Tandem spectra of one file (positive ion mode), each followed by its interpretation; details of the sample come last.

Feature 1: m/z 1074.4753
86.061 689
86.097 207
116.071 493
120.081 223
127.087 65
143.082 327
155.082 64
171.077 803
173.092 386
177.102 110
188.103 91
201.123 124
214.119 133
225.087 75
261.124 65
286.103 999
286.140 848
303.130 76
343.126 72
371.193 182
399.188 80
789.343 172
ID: By mass alone: 173.092 C7H13N2O3+, 171.077 C7H11N2O3+, 143.082 C6H11N2O2+, 127.087 C6H11N2O+, 120.081 C8H10N+, 116.071 C5H10NO2+, 86.097 C5H12N+, 86.061 C4H8NO+. Observed at 3.3 min.

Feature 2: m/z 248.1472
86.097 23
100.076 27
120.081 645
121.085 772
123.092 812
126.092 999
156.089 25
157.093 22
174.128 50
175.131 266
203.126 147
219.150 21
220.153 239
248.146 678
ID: Neutral losses: CO to 220.153, CH3NO to 203.126. By mass alone: 174.128 C12H16N+, 123.092 C7H11N2+, 120.081 C8H10N+. Observed at 3.7 min.

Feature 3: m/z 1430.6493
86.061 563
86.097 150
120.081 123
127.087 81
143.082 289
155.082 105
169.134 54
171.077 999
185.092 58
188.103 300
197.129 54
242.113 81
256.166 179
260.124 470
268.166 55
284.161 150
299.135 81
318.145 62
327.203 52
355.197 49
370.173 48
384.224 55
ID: By mass alone: 171.077 C7H11N2O3+, 143.082 C6H11N2O2+, 127.087 C6H11N2O+, 120.081 C8H10N+, 86.097 C5H12N+, 86.061 C4H8NO+. Observed at 3.2 min.

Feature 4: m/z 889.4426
86.061 597 C4H8NO+
86.097 220 C5H12N+
120.081 328 C8H10N+
143.082 283 C6H11N2O2+
157.134 75 C8H17N2O+
171.076 999 C7H11N2O3+
185.129 142 C9H17N2O2+
188.103 224 C7H14N3O3+
242.114 60 C10H16N3O4+
242.150 206 C11H20N3O3+
260.124 872 C10H18N3O5+
290.150 138 C15H20N3O3+
318.145 313
344.160 61 C18H22N3O4+
344.198 62 C19H26N3O3+
403.239 62
407.193 62
517.240 71
577.262 315
602.330 91
630.325 250
889.442 72 C40H61N10O13+ precursor
ID: Ion formula probably C40H61N10O13+. Estimated probability 0.56. Observed at 3.0 min.

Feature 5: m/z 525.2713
86.061 33
86.097 42 C5H12N+
116.071 28
120.081 156 C8H10N+
127.087 36
155.082 37
166.086 523 C9H12NO2+
219.149 32
265.155 999 C14H21N2O3+
ID: Ion formula probably C28H37N4O6+. Estimated probability 0.74. Observed at 3.0 min.

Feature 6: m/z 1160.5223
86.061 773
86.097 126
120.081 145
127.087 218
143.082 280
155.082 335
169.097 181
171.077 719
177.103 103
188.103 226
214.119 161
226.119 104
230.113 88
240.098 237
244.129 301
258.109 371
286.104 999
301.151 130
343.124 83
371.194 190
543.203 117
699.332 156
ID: By mass alone: 171.077 C7H11N2O3+, 169.097 C8H13N2O2+, 155.082 C7H11N2O2+, 143.082 C6H11N2O2+, 127.087 C6H11N2O+, 120.081 C8H10N+, 86.097 C5H12N+, 86.061 C4H8NO+. Observed at 3.0 min.

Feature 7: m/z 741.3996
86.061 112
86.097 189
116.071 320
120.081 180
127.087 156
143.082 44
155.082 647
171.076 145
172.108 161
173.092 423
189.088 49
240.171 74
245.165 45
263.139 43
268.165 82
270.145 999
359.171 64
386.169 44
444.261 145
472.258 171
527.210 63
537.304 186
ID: By mass alone: 173.092 C7H13N2O3+, 172.108 C7H14N3O2+, 171.076 C7H11N2O3+, 155.082 C7H11N2O2+, 127.087 C6H11N2O+, 120.081 C8H10N+, 116.071 C5H10NO2+, 86.097 C5H12N+, 86.061 C4H8NO+. Observed at 3.7 min.

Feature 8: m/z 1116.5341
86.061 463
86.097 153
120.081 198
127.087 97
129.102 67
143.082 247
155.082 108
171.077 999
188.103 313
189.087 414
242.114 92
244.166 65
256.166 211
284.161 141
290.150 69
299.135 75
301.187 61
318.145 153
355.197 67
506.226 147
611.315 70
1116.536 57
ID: By mass alone: 171.077 C7H11N2O3+, 155.082 C7H11N2O2+, 143.082 C6H11N2O2+, 129.102 C6H13N2O+, 127.087 C6H11N2O+, 120.081 C8H10N+, 86.097 C5H12N+, 86.061 C4H8NO+. Observed at 3.1 min.

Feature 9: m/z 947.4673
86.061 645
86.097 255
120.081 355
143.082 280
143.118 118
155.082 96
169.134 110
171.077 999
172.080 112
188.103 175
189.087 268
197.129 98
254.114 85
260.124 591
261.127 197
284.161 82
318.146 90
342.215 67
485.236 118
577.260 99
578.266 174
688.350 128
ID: By mass alone: 171.077 C7H11N2O3+, 169.134 C9H17N2O+, 155.082 C7H11N2O2+, 143.118 C7H15N2O+, 143.082 C6H11N2O2+, 120.081 C8H10N+, 86.097 C5H12N+, 86.061 C4H8NO+. Observed at 3.1 min.

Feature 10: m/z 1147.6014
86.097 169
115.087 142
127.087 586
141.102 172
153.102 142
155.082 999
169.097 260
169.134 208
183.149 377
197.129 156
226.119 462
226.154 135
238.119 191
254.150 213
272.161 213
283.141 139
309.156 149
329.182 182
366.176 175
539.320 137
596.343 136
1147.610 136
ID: By mass alone: 169.134 C9H17N2O+, 169.097 C8H13N2O2+, 155.082 C7H11N2O2+, 153.102 C8H13N2O+, 141.102 C7H13N2O+, 127.087 C6H11N2O+, 115.087 C5H11N2O+, 86.097 C5H12N+. Observed at 3.2 min.

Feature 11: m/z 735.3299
86.061 466 C4H8NO+
118.087 72 C5H12NO2+
120.081 121 C8H10N+
143.082 275 C6H11N2O2+
171.076 981 C7H11N2O3+
173.056 66 C6H9N2O4+
175.108 64 C7H15N2O3+
177.102 108 C10H13N2O+
188.103 131 C7H14N3O3+
214.119 123 C9H16N3O3+
226.119 114 C10H16N3O3+
242.114 578 C10H16N3O4+
272.124 60 C11H18N3O5+
290.135 120 C11H20N3O6+
297.155 64
357.141 364
414.162 99
418.208 111
446.203 124
513.231 174 C21H33N6O9+
531.241 999 C21H35N6O10+
735.328 68 C32H47N8O12+ precursor
ID: C32H47N8O12+; most likely C32H46N8O12 as [M+H]+. No structure assigned. Estimated probability 0.81. Observed at 3.0 min.
Possible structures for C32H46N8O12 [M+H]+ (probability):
  CC(NC(=O)CNC(=O)C1CC(O)CN1C(=O)C(Cc1ccccc1)NC(=O)CN)C(=O)NC(CC(=O)O)C(=O)NCC(=O)NC(C(=O)O)C(C)C (in silico) 14%
  none of these 86%

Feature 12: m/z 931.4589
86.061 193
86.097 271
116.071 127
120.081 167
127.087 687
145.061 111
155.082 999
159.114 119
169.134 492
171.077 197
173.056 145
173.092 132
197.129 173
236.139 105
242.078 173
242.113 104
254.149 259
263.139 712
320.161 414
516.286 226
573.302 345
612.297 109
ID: By mass alone: 173.092 C7H13N2O3+, 173.056 C6H9N2O4+, 171.077 C7H11N2O3+, 155.082 C7H11N2O2+, 145.061 C5H9N2O3+, 127.087 C6H11N2O+, 120.081 C8H10N+, 116.071 C5H10NO2+, 86.097 C5H12N+, 86.061 C4H8NO+. Observed at 3.8 min.

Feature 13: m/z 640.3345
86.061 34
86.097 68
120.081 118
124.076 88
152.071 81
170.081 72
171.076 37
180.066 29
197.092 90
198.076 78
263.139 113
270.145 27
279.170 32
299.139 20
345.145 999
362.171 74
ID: By mass alone: 170.081 C8H12NO3+, 152.071 C8H10NO2+, 124.076 C7H10NO+, 120.081 C8H10N+, 86.097 C5H12N+. Observed at 3.7 min.

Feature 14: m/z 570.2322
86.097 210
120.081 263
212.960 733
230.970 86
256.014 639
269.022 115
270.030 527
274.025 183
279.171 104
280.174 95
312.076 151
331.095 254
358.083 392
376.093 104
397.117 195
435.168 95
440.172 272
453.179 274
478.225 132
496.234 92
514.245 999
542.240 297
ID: By mass alone: 120.081 C8H10N+, 86.097 C5H12N+. Observed at 3.7 min.

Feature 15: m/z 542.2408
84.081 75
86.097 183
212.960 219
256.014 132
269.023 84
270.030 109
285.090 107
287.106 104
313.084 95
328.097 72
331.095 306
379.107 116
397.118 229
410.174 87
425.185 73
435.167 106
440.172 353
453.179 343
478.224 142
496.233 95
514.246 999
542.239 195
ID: Neutral losses: CO to 514.246, CH2O2 + H2O to 478.224. By mass alone: 86.097 C5H12N+, 84.081 C5H10N+. Observed at 3.8 min.

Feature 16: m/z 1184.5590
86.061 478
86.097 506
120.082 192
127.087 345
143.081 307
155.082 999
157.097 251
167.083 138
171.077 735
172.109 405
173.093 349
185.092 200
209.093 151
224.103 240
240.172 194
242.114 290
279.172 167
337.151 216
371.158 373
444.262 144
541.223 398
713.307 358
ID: By mass alone: 171.077 C7H11N2O3+, 157.097 C7H13N2O2+, 155.082 C7H11N2O2+, 143.081 C6H11N2O2+, 127.087 C6H11N2O+, 120.082 C8H10N+, 86.097 C5H12N+, 86.061 C4H8NO+. Observed at 3.5 min.

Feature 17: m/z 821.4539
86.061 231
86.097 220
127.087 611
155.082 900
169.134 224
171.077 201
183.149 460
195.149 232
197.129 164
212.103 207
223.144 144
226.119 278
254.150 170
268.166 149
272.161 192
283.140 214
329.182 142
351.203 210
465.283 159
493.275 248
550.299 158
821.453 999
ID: By mass alone: 171.077 C7H11N2O3+, 155.082 C7H11N2O2+, 127.087 C6H11N2O+, 86.097 C5H12N+, 86.061 C4H8NO+. Observed at 3.0 min.

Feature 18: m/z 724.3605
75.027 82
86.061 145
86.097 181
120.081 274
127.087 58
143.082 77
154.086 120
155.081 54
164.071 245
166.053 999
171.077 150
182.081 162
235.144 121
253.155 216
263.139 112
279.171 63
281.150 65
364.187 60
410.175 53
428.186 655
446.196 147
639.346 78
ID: By mass alone: 171.077 C7H11N2O3+, 154.086 C8H12NO2+, 143.082 C6H11N2O2+, 127.087 C6H11N2O+, 120.081 C8H10N+, 86.097 C5H12N+, 86.061 C4H8NO+. Observed at 3.6 min.

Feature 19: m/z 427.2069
86.097 185 C5H12N+
114.092 899 C6H12NO+
120.081 108 C8H10N+
150.091 57 C9H12NO+
151.087 74 C8H11N2O+
166.086 102 C9H12NO2+
169.097 65 C8H13N2O2+
170.081 58 C8H12NO3+
183.149 57 C10H19N2O+
197.092 999 C9H13N2O3+
198.076 325 C9H12NO4+
208.097 67 C11H14NO3+
215.139 38
216.124 39
261.160 66 C15H21N2O2+
265.155 172 C14H21N2O3+
282.182 58
307.165 387 C16H23N2O4+
310.177 76
311.160 116 C15H23N2O5+
343.165 84 C19H23N2O4+
410.229 137
ID: C20H31N2O8+; most likely C20H30N2O8 as [M+H]+. No structure assigned. A better scan would help confirm this. Estimated probability 0.73. Observed at 3.5 min.
Possible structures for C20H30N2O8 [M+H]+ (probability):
  CC(C)C(NC(=O)C(Cc1ccccc1)NC1OC(CO)C(O)C(O)C1O)C(=O)O (in silico) 11%
  none of these 89%

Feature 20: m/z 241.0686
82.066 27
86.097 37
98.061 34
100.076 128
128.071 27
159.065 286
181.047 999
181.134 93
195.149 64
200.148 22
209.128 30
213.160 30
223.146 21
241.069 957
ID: Neutral losses: C2H4O2 to 181.047. Observed at 3.8 min.

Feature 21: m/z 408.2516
86.097 999 C5H12N+
136.076 56 C8H10NO+
165.055 42 C9H9O3+
182.081 87 C9H12NO3+
199.181 620 C11H23N2O+
227.176 227 C12H23N2O2+
295.167 64 C15H23N2O4+
ID: Tentatively Ile-Ile-Tyr, CCC(C)C(N)C(=O)NC(C(=O)NC(Cc1ccc(O)cc1)C(=O)O)C(C)CC or a related isomer (C21H33N3O5, [M+H]+). Estimated probability 0.53. Observed at 3.0 min.
Possible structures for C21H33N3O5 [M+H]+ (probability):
  Ile-Ile-Tyr, CCC(C)C(N)C(=O)NC(C(=O)NC(Cc1ccc(O)cc1)C(=O)O)C(C)CC 14%
  Ile-Leu-Tyr, CCC(C)C(N)C(=O)NC(CC(C)C)C(=O)NC(Cc1ccc(O)cc1)C(=O)O 8%
  Leu-Leu-Tyr, CC(C)CC(N)C(=O)NC(CC(C)C)C(=O)NC(Cc1ccc(O)cc1)C(=O)O 6%
  Leu-Ile-Tyr, CCC(C)C(NC(=O)C(N)CC(C)C)C(=O)NC(Cc1ccc(O)cc1)C(=O)O 6%
  none of these 66%

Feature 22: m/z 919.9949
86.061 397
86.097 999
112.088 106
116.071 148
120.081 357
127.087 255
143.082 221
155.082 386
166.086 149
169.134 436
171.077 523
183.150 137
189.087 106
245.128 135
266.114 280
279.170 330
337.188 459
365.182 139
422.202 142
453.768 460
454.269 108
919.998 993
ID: By mass alone: 171.077 C7H11N2O3+, 155.082 C7H11N2O2+, 143.082 C6H11N2O2+, 127.087 C6H11N2O+, 120.081 C8H10N+, 116.071 C5H10NO2+, 86.097 C5H12N+, 86.061 C4H8NO+. Observed at 3.5 min.

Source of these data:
Mass spectrometer: Q Exactive
Medium: iron-free medium
Method: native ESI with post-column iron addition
Run type: medium control
Extract: PPL SPE, not acidified
Data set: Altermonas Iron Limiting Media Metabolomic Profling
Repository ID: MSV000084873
